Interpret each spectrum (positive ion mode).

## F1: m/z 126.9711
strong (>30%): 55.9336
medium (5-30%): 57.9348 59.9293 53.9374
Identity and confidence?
Best ion formula, uncertain: C3H5Cl2O+. A better scan would help confirm this. Much of the strong signal is not assigned to this ion. Observed at 14 s.

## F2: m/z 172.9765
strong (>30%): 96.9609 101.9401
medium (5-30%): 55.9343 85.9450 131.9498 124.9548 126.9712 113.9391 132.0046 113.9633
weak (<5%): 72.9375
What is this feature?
Reads as inorganic or metal-containing ion. Observed at 14 s.

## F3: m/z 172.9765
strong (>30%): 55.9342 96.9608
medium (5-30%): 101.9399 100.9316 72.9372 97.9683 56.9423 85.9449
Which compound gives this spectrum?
Reads as inorganic or metal-containing ion. Observed at 14 s.

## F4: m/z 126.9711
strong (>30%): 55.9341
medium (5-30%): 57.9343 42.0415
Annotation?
Best ion formula, uncertain: C3H5Cl2O+. A better scan would help confirm this. Much of the strong signal is not assigned to this ion. Observed at 15 s.

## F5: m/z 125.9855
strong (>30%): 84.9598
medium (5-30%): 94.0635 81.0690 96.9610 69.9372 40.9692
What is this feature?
Reads as inorganic or metal-containing ion. Observed at 15 s.

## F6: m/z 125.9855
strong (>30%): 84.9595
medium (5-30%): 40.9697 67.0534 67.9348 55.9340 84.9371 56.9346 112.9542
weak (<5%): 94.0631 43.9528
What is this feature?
Reads as inorganic or metal-containing ion. Observed at 15 s.

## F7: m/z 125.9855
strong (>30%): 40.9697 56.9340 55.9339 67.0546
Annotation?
Reads as inorganic or metal-containing ion. Observed at 15 s.

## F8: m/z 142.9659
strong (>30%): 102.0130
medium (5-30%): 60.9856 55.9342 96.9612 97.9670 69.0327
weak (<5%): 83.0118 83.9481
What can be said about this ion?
Best ion formula, uncertain: C3H5Cl2O2+. Much of the strong signal is not assigned to this ion. Observed at 16 s.

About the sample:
Organism: Aspergillus section Flavi
Instrument: Agilent Quadrupole Time-of-Flight LC/MS
Extract: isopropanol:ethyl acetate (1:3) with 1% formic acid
Material: agar culture plugs
Medium: Czapek yeast agar (CYA)
Time: 7 days
Title: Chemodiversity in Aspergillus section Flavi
